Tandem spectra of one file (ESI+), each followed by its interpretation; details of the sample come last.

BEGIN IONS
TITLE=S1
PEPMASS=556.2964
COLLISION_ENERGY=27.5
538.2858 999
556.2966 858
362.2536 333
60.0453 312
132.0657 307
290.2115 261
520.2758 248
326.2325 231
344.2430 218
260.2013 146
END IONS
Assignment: Losses from the precursor: 2 H2O to 520.2758. Small ions: 132.0657 C5H10NO3+.

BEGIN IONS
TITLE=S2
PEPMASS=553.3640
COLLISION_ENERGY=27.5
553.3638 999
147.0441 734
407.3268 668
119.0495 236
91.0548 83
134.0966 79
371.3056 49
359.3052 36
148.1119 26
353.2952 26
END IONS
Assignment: Tentative composition C33H49N2O5+.
Peak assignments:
  91.0548 C7H7+
  119.0495 C8H7O+
  134.0966 C9H12N+
  147.0441 C9H7O2+
  407.3268 C24H43N2O3+
  553.3638 precursor

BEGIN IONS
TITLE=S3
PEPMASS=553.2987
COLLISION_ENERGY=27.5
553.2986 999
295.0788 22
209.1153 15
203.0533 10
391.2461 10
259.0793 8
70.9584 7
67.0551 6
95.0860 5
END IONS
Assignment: Tentative composition C27H46NaO10+.
Peak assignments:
  67.0551 C5H7+
  95.0860 C7H11+
  203.0533 C6H12NaO6+
  209.1153 C10H18NaO3+
  259.0793 C9H16NaO7+
  295.0788 C12H16NaO7+
  391.2461 C21H36NaO5+
  553.2986 precursor

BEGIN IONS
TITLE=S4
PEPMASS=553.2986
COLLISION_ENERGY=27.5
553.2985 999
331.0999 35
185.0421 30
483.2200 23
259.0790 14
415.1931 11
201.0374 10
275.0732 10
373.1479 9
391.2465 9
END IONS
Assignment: Tentative composition C27H46NaO10+.
Peak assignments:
  185.0421 C6H10NaO5+
  201.0374 C6H10NaO6+
  259.0790 C9H16NaO7+
  373.1479 C15H26NaO9+
  391.2465 C21H36NaO5+
  553.2985 precursor

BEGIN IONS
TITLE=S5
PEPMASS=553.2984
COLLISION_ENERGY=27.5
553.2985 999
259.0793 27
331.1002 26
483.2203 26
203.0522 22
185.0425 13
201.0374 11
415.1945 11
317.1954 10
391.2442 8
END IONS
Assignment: Tentatively the lipid MGMG 18:3;O (C27H46O10, [M+Na]+).
Peak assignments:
  185.0425 C6H10NaO5+
  201.0374 C6H10NaO6+
  259.0793 C9H16NaO7+
  317.1954 C14H30NaO6+
  331.1002 C12H20NaO9+
  415.1945 C18H32NaO9+
  483.2203 C22H36NaO10+ (C5H10 lost)
  553.2985 precursor

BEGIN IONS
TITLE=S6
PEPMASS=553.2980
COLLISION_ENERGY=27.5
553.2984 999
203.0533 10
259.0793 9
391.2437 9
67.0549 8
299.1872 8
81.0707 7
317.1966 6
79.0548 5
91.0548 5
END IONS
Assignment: Tentative composition C27H46NaO10+.
Peak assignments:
  67.0549 C5H7+
  79.0548 C6H7+
  81.0707 C6H9+
  91.0548 C7H7+
  203.0533 C6H12NaO6+
  259.0793 C9H16NaO7+
  299.1872 C16H27O5+
  317.1966 C16H29O6+
  553.2984 precursor

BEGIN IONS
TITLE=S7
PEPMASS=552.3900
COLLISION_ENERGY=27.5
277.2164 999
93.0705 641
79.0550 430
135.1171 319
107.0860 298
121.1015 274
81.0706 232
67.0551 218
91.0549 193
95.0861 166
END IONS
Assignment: Likely formula C31H50O7 ([M+NH4]+, ion C31H54NO7+).
Peak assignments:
  67.0551 C5H7+
  79.0550 C6H7+
  81.0706 C6H9+
  91.0549 C7H7+
  93.0705 C7H9+
  95.0861 C7H11+
  107.0860 C8H11+
  121.1015 C9H13+
  135.1171 C10H15+
  277.2164 C18H29O2+

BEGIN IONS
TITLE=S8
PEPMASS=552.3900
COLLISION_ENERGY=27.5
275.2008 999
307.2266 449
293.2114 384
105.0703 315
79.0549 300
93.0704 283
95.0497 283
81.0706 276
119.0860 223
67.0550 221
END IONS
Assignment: Likely formula C31H50O7 ([M+NH4]+, ion C31H54NO7+).
Peak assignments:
  67.0550 C5H7+
  79.0549 C6H7+
  81.0706 C6H9+
  93.0704 C7H9+
  95.0497 C6H7O+
  105.0703 C8H9+
  119.0860 C9H11+
  275.2008 C18H27O2+
  293.2114 C18H29O3+

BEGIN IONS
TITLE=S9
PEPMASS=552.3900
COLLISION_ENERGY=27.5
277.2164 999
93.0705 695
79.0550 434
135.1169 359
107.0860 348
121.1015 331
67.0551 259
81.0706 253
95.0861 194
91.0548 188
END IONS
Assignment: Likely formula C31H50O7 ([M+NH4]+, ion C31H54NO7+).
Peak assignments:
  67.0551 C5H7+
  79.0550 C6H7+
  81.0706 C6H9+
  91.0548 C7H7+
  93.0705 C7H9+
  95.0861 C7H11+
  107.0860 C8H11+
  121.1015 C9H13+
  135.1169 C10H15+
  277.2164 C18H29O2+

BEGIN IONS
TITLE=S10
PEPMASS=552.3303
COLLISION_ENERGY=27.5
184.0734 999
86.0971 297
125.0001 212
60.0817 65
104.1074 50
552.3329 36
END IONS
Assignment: Tentatively the lipid LPC 18:2;O2 (C26H50NO9P, [M+H]+).
Peak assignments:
  60.0817 C3H10N+
  86.0971 C5H12N+
  104.1074 C5H14NO+
  125.0001 C2H6O4P+
  184.0734 C5H15NO4P+
  552.3329 precursor

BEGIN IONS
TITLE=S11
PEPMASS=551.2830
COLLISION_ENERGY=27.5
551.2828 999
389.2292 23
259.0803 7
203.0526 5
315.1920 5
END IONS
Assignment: Likely formula C27H44O10 ([M+Na]+, ion C27H44NaO10+).

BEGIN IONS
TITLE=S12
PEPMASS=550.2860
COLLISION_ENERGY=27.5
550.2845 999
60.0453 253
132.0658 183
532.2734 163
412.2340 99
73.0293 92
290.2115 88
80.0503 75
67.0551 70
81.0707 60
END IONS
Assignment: Tentative composition C25H44NO12+.
Peak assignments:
  60.0453 C2H6NO+
  67.0551 C5H7+
  73.0293 C3H5O2+
  80.0503 C5H6N+
  81.0707 C6H9+
  132.0658 C5H10NO3+
  290.2115 C18H28NO2+
  412.2340 C21H34NO7+
  550.2845 precursor

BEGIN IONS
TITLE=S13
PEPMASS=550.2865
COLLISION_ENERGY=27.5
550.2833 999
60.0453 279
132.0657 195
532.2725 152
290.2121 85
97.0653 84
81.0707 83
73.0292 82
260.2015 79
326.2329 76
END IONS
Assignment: Small ions: 132.0657 C5H10NO3+, 97.0653 C6H9O+.

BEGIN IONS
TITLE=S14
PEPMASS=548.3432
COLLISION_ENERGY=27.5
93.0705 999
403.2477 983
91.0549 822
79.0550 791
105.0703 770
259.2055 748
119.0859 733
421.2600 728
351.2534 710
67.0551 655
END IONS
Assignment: Tentatively the lipid MGMG 18:3;O (C27H46O10, [M+NH4]+).
Peak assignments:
  67.0551 C5H7+
  79.0550 C6H7+
  91.0549 C7H7+
  93.0705 C7H9+
  105.0703 C8H9+
  119.0859 C9H11+
  259.2055 C18H27O+
  351.2534 C21H35O4+
  421.2600 C24H37O6+

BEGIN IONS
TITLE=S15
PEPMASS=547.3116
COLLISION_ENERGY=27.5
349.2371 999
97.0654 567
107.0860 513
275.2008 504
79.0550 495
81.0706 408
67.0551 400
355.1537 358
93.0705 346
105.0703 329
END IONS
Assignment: Likely formula C27H46O11 ([M+H]+, ion C27H47O11+).
Peak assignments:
  67.0551 C5H7+
  79.0550 C6H7+
  81.0706 C6H9+
  93.0705 C7H9+
  97.0654 C6H9O+
  105.0703 C8H9+
  107.0860 C8H11+
  275.2008 C18H27O2+

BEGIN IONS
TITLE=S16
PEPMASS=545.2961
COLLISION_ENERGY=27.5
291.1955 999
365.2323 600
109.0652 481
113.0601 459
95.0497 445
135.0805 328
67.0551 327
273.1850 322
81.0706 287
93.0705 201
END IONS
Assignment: Likely formula C27H44O11 ([M+H]+, ion C27H45O11+).
Peak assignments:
  67.0551 C5H7+
  81.0706 C6H9+
  93.0705 C7H9+
  95.0497 C6H7O+
  109.0652 C7H9O+
  113.0601 C6H9O2+
  135.0805 C9H11O+
  273.1850 C18H25O2+
  291.1955 C18H27O3+
  365.2323 C21H33O5+

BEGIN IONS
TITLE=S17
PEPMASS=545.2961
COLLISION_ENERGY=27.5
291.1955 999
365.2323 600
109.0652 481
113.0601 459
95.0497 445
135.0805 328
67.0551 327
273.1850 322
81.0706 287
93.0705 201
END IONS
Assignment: Likely formula C27H44O11 ([M+H]+, ion C27H45O11+).
Peak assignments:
  67.0551 C5H7+
  81.0706 C6H9+
  93.0705 C7H9+
  95.0497 C6H7O+
  109.0652 C7H9O+
  113.0601 C6H9O2+
  135.0805 C9H11O+
  273.1850 C18H25O2+
  291.1955 C18H27O3+
  365.2323 C21H33O5+

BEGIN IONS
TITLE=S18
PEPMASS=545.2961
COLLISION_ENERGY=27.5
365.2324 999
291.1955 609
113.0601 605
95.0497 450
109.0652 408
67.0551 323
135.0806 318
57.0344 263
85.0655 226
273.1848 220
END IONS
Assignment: Likely formula C27H44O11 ([M+H]+, ion C27H45O11+).
Peak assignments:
  57.0344 C3H5O+
  67.0551 C5H7+
  85.0655 C5H9O+
  95.0497 C6H7O+
  109.0652 C7H9O+
  113.0601 C6H9O2+
  135.0806 C9H11O+
  273.1848 C18H25O2+
  291.1955 C18H27O3+
  365.2324 C21H33O5+

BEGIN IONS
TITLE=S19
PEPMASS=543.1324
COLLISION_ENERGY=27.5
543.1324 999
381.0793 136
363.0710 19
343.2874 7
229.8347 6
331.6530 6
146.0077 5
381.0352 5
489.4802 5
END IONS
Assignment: Tentative composition C21H28NaO15+.
Peak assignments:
  381.0793 C15H18NaO10+
  543.1324 precursor

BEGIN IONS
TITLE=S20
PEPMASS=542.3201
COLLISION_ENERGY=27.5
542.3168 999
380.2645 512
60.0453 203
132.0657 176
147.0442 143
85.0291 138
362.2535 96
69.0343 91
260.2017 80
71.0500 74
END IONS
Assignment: Small ions: 132.0657 C5H10NO3+, 85.0291 C4H5O2+.

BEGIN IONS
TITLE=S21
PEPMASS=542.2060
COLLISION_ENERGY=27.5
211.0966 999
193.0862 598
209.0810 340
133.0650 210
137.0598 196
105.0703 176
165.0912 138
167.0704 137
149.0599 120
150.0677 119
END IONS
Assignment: Tentative composition C25H36NO10S+.
Peak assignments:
  105.0703 C8H9+
  133.0650 C9H9O+
  137.0598 C8H9O2+
  149.0599 C9H9O2+
  150.0677 C9H10O2+•
  165.0912 C10H13O2+
  167.0704 C9H11O3+
  193.0862 C11H13O3+
  209.0810 C11H13O4+
  211.0966 C11H15O4+

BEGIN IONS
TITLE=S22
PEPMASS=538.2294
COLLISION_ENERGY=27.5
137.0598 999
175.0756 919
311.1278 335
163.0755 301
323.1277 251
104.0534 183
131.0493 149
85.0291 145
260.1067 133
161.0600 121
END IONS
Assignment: Tentatively COc1cc(C2Oc3c(OC)cc(C=CCO)cc3C2COC2OC(CO)C(O)C(O)C2O)ccc1O or a related isomer (C26H32O11, [M+NH4]+). Likely class: 2-arylbenzofuran flavonoids.
Structure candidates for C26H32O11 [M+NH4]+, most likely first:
  Dehydrodiconiferyl alcohol 4-O-beta-D-glucopyranoside, COc1cc(C2Oc3c(OC)cc(C=CCO)cc3C2CO)ccc1OC1OC(CO)C(O)C(O)C1O 30%
  COc1cc(C2Oc3c(OC)cc(C=CCO)cc3C2COC2OC(CO)C(O)C(O)C2O)ccc1O 5%
  COc1cc(C2Oc3c(OC)cc(C=CCOC4OC(CO)C(O)C(O)C4O)cc3C2CO)ccc1O 5%
  none of these 60%
Peak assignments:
  85.0291 C4H5O2+
  131.0493 C9H7O+
  137.0598 C8H9O2+
  161.0600 C10H9O2+
  163.0755 C10H11O2+
  175.0756 C11H11O2+
  311.1278 C19H19O4+

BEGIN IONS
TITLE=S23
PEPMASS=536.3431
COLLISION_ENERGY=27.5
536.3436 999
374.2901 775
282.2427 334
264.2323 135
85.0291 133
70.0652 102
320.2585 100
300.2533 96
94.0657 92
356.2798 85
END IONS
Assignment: Tentative composition C26H50NO10+.
Peak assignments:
  70.0652 C4H8N+
  85.0291 C4H5O2+
  94.0657 C6H8N+
  264.2323 C17H30NO+
  282.2427 C17H32NO2+
  300.2533 C17H34NO3+
  356.2798 C20H38NO4+
  374.2901 C20H40NO5+
  536.3436 precursor

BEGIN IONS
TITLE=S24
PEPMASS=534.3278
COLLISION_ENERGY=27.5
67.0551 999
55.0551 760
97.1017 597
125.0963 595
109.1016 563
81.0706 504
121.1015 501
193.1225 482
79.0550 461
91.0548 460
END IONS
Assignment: Tentative composition C26H48NO10+.
Peak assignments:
  55.0551 C4H7+
  67.0551 C5H7+
  79.0550 C6H7+
  81.0706 C6H9+
  91.0548 C7H7+
  97.1017 C7H13+
  109.1016 C8H13+
  121.1015 C9H13+
  125.0963 C8H13O+
  193.1225 C12H17O2+

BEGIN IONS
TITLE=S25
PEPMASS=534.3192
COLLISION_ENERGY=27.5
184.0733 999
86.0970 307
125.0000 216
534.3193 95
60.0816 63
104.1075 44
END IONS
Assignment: Probably PC 18:2, C26H48NO8P, as [M+H]+.
Peak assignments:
  60.0816 C3H10N+
  86.0970 C5H12N+
  104.1075 C5H14NO+
  125.0000 C2H6O4P+
  184.0733 C5H15NO4P+
  534.3193 precursor

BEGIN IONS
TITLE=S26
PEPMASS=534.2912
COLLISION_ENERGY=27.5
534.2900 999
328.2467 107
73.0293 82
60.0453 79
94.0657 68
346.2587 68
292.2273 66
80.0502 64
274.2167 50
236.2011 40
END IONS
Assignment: Tentative composition C25H44NO11+.
Peak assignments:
  60.0453 C2H6NO+
  73.0293 C3H5O2+
  80.0502 C5H6N+
  94.0657 C6H8N+
  236.2011 C15H26NO+
  274.2167 C18H28NO+
  292.2273 C18H30NO2+
  534.2900 precursor

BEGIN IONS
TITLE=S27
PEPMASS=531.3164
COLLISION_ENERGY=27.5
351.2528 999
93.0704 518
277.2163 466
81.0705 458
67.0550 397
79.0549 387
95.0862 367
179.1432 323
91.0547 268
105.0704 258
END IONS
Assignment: The ion is C27H47O10+. Likely class: Fatty Acyls.
Peak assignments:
  67.0550 C5H7+
  79.0549 C6H7+
  81.0705 C6H9+
  91.0547 C7H7+
  93.0704 C7H9+
  95.0862 C7H11+
  105.0704 C8H9+
  179.1432 C12H19O+
  277.2163 C18H29O2+

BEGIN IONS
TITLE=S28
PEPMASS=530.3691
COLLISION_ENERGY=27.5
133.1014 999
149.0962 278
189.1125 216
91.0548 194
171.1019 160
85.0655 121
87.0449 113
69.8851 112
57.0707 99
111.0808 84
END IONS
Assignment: Likely formula C28H48O8 ([M+NH4]+, ion C28H52NO8+).
Peak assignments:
  57.0707 C4H9+
  85.0655 C5H9O+
  87.0449 C4H7O2+
  91.0548 C7H7+
  111.0808 C7H11O+
  133.1014 C10H13+
  149.0962 C10H13O+
  171.1019 C9H15O3+
  189.1125 C9H17O4+

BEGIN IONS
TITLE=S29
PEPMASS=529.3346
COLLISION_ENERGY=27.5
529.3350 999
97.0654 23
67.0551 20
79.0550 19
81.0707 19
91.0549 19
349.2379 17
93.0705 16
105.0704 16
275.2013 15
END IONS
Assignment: Small ions: 105.0704 C8H9+, 97.0654 C6H9O+, 93.0705 C7H9+, 91.0549 C7H7+, 79.0550 C6H7+. Commonly read as 91.0549 (benzyl or tropylium), though other structures fit.

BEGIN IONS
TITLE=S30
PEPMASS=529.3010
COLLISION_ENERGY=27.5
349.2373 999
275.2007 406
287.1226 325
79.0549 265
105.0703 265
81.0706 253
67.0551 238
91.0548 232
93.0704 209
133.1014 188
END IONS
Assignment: Likely formula C27H44O10 ([M+H]+, ion C27H45O10+).
Peak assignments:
  67.0551 C5H7+
  79.0549 C6H7+
  81.0706 C6H9+
  91.0548 C7H7+
  93.0704 C7H9+
  105.0703 C8H9+
  133.1014 C10H13+
  275.2007 C18H27O2+

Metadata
Study organism: Broussonetia papyrifera
MS platform: Q Exactive
Data set: Reference metabolome of Broussonetia papyrifera, several tissues, redundant spectra removed
